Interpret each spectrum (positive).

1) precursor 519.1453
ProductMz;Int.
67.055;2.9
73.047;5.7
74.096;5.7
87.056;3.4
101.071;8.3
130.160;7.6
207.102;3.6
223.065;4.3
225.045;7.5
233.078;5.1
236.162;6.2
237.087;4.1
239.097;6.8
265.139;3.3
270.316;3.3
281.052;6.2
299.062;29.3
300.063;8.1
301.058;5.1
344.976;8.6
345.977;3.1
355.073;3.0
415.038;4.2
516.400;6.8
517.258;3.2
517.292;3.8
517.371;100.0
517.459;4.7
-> Small ions: 101.071 C4H9N2O+, 74.096 C4H12N+. No confident formula. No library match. Retention time: 53.7 min.

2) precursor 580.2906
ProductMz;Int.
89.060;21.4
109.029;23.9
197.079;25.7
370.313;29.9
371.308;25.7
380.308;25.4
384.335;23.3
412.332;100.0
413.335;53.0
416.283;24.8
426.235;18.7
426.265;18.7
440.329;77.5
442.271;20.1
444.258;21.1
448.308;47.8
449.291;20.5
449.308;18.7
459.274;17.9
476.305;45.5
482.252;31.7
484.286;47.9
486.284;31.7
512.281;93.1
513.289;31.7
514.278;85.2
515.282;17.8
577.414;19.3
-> Small ions: 109.029 C6H5O2+, 89.060 C4H9O2+. Commonly read as 89.060 (polyethylene glycol unit), though other structures fit. No confident formula. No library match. Retention time: 53.7 min.

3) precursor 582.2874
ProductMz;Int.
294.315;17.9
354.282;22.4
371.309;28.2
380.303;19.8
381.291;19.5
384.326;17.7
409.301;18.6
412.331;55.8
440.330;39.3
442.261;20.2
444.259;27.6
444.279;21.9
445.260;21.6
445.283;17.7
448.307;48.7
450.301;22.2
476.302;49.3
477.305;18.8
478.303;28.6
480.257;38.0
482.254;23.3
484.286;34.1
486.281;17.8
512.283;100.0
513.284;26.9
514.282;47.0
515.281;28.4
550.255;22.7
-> Losses from the precursor: CH4O to 550.255. No confident formula. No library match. Retention time: 53.8 min.

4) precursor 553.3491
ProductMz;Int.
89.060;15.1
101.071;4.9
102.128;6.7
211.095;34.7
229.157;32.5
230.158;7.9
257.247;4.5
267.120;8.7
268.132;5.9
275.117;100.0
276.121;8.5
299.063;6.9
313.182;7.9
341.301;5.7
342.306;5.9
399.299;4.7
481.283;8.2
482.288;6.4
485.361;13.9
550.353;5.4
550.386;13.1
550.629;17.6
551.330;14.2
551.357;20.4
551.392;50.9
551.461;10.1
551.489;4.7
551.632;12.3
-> Small ions: 102.128 C6H16N+, 89.060 C4H9O2+. Commonly read as 89.060 (polyethylene glycol unit), though other structures fit. No confident formula. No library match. Retention time: 53.8 min.

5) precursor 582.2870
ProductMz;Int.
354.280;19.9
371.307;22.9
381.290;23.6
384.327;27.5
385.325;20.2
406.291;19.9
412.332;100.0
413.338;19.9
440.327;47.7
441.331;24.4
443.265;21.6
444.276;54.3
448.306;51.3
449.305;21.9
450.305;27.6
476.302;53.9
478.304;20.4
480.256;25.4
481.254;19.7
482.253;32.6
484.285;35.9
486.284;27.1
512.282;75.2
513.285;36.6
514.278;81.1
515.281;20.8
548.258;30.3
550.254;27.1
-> No confident formula. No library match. Retention time: 53.8 min.

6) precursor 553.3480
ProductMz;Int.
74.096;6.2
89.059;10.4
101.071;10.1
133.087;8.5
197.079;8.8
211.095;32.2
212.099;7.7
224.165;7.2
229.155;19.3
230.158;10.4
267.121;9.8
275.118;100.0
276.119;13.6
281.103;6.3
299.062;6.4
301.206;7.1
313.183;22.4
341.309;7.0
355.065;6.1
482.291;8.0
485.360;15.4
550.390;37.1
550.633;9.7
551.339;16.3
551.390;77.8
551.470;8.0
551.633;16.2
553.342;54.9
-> Small ions: 101.071 C4H9N2O+, 74.096 C4H12N+. No confident formula. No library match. Retention time: 53.8 min.

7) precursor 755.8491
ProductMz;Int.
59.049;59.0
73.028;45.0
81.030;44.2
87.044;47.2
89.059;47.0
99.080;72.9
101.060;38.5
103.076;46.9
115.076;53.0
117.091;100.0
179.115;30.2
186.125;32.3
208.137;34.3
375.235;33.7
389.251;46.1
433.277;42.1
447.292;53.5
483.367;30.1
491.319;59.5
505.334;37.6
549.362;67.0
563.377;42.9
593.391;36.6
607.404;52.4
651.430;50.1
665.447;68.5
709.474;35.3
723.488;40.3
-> Small ions: 117.091 C6H13O2+, 115.076 C6H11O2+, 103.076 C5H11O2+, 101.060 C5H9O2+, 99.080 C6H11O+, 89.059 C4H9O2+, 87.044 C4H7O2+, 73.028 C3H5O2+, 59.049 C3H7O+. Commonly read as 89.059 (polyethylene glycol unit), though other structures fit. No confident formula. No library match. Retention time: 53.9 min.

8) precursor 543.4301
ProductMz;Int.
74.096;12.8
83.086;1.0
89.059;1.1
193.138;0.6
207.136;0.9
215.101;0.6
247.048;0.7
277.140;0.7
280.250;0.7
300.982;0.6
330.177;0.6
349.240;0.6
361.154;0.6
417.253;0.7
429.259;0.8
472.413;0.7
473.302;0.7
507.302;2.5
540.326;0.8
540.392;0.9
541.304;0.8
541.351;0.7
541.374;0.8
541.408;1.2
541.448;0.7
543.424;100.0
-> Small ions: 83.086 C6H11+, 74.096 C4H12N+. No confident formula. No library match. Retention time: 54.0 min.

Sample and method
MS platform: maXis
Study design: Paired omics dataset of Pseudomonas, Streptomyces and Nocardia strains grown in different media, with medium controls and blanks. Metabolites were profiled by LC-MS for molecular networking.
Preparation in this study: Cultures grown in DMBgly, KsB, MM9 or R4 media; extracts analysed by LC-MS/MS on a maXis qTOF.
Run details: medium: MM9; run type: medium control
Project: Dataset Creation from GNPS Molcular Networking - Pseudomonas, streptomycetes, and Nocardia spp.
